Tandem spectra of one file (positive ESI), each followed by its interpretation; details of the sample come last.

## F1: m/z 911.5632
strong (>30%): 651.581 [C39H81NaO3P+] 282.957
medium (5-30%): 629.613
weak (<5%): 669.708 627.426
What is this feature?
Ion C47H85NaO13P+, likely [M+Na]+ of C47H85O13P; structure open. A better scan would help confirm this. Confidence 0.76. It comes off at 3047 s.

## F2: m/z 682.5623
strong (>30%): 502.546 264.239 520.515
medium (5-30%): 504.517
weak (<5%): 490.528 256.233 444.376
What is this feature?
Reads as inorganic or metal-containing ion. A better scan would help confirm this. Confidence 0.78. It comes off at 3129 s.

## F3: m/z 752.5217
strong (>30%): 569.455 146.982 [C2H5NaO4P+] 611.504 325.274 [C20H37O3+] 184.074 547.473
medium (5-30%): 693.445 [C37H67NaO8P+ (C3H9N lost)] 203.180 [C15H23+] 95.085 [C7H11+] 121.101 [C9H13+] 119.086 [C9H11+] 251.237 [C17H31O+] 654.459 568.508 135.117 [C10H15+] 109.101 [C8H13+] 91.054 [C7H7+]
weak (<5%): 105.070 [C8H9+] 330.280 [C22H36NO+] 133.102 [C10H13+] 93.070 [C7H9+] 752.517 [precursor]
Identity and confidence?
Tentative composition C40H76NNaO8P+. Confidence 0.54. It comes off at 3146 s.

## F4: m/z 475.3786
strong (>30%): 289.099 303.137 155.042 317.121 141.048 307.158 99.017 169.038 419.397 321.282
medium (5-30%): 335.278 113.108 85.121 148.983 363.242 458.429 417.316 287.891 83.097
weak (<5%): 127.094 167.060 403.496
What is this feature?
The ion is C30H51O4+. A better scan would help confirm this. Some main peaks are unassigned, so the spectrum may be mixed. It comes off at 3078 s.

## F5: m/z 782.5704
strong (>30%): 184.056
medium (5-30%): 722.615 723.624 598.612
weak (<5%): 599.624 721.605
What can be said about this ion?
Tentative composition C44H81NO8P+. Some main peaks are unassigned, so the spectrum may be mixed. It comes off at 3285 s.

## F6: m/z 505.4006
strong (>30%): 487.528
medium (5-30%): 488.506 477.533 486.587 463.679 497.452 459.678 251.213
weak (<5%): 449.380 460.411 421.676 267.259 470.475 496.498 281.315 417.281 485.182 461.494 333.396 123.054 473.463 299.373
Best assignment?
Tentative composition C30H53N2O4+. A better scan would help confirm this. Some main peaks are unassigned, so the spectrum may be mixed. It comes off at 3084 s.

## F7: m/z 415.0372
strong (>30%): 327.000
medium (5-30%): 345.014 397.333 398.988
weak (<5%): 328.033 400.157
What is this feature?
Reads as inorganic or metal-containing ion. A better scan would help confirm this. Confidence 0.78. It comes off at 3316 s.

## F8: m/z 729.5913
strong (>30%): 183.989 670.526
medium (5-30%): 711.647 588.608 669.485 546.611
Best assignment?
The ion is C41H82N2O6P+. A better scan would help confirm this. It comes off at 3166 s.

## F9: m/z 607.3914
strong (>30%): 495.267 [C30H40O4P+]
medium (5-30%): 439.204 [C26H32O4P+] 551.330 [C34H48O4P+ (C4H8 lost)]
weak (<5%): 383.142 95.086
Which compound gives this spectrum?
Ion C38H56O4P+, likely [M+H]+ of C38H55O4P; structure open. Confidence 0.88. It comes off at 3301 s.
Chance of each structure for C38H55O4P [M+H]+: CC(C)(C)c1ccc(OP(=O)(Oc2ccc(C(C)(C)C)cc2C(C)(C)C)Oc2ccc(C(C)(C)C)cc2C(C)(C)C)cc1 (in silico), p=0.16; (2-tert-butylphenyl) bis(2,4-ditert-butylphenyl) phosphate, CC(C)(C)c1ccc(OP(=O)(Oc2ccccc2C(C)(C)C)Oc2ccc(C(C)(C)C)cc2C(C)(C)C)c(C(C)(C)C)c1, p=0.04; other, p=0.80

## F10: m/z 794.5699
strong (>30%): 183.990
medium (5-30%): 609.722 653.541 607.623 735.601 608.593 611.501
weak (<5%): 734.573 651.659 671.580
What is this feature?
Tentative composition C45H81NO8P+. It comes off at 3208 s.

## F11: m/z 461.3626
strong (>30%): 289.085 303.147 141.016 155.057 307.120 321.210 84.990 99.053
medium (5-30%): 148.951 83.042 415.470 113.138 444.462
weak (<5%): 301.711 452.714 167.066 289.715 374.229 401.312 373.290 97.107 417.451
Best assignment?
Tentative composition C29H49O4+. A better scan would help confirm this. Some main peaks are unassigned, so the spectrum may be mixed. It comes off at 3126 s.

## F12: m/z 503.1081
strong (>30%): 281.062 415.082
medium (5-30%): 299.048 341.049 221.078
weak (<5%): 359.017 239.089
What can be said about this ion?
Reads as siloxane background ion. A better scan would help confirm this. Confidence 0.93. It comes off at 3318 s.

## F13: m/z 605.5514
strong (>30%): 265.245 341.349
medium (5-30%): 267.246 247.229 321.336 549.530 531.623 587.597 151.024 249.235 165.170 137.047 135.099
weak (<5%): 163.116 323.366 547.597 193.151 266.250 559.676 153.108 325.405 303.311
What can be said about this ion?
The ion is C39H73O4+. A better scan would help confirm this. Some main peaks are unassigned, so the spectrum may be mixed. It comes off at 3191 s.

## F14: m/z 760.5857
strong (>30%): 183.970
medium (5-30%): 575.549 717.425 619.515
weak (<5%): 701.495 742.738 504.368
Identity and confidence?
Tentative composition C42H83NO8P+. A better scan would help confirm this. Some main peaks are unassigned, so the spectrum may be mixed. It comes off at 3062 s.

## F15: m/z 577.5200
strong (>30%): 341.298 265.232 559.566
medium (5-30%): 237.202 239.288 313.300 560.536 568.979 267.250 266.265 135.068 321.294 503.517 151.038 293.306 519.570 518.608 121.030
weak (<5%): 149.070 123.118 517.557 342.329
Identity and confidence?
The ion is C37H69O4+. A better scan would help confirm this. Some main peaks are unassigned, so the spectrum may be mixed. It comes off at 3065 s.

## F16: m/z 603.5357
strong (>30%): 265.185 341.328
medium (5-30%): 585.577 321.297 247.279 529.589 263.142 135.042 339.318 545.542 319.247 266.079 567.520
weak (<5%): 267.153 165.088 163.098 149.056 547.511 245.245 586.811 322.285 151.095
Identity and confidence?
The ion is C39H71O4+. A better scan would help confirm this. Some main peaks are unassigned, so the spectrum may be mixed. It comes off at 3029 s.

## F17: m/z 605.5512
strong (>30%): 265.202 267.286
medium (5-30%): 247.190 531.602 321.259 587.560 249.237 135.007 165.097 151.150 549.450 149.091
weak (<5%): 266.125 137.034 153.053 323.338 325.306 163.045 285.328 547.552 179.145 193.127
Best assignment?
The ion is C39H73O4+. A better scan would help confirm this. It comes off at 3094 s.

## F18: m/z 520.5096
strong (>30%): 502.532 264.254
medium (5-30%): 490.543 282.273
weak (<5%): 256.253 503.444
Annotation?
The ion is C34H66NO2+. A better scan would help confirm this. Some main peaks are unassigned, so the spectrum may be mixed. It comes off at 3138 s.

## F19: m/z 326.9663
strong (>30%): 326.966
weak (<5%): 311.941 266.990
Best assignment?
Reads as inorganic or metal-containing ion. A better scan would help confirm this. Confidence 0.78. It comes off at 3318 s.

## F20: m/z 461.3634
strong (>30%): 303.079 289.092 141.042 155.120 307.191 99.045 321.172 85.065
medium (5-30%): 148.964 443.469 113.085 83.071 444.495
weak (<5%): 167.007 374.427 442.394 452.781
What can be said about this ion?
Tentative composition C29H49O4+. A better scan would help confirm this. Some main peaks are unassigned, so the spectrum may be mixed. It comes off at 3060 s.

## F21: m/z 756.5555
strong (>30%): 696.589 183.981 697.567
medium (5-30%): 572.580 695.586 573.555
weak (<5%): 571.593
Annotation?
Tentative composition C42H79NO8P+. A better scan would help confirm this. It comes off at 3237 s.

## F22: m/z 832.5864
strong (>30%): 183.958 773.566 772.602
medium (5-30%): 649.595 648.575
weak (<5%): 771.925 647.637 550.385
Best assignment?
Tentative composition C48H83NO8P+. It comes off at 3270 s.

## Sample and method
Species: Homo sapiens
MS platform: LTQ Orbitrap Velos
Time: 12 h
Method: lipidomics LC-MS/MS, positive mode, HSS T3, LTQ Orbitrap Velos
Material: primary lung fibroblasts
Treatment: mock infection (no virus)
Project: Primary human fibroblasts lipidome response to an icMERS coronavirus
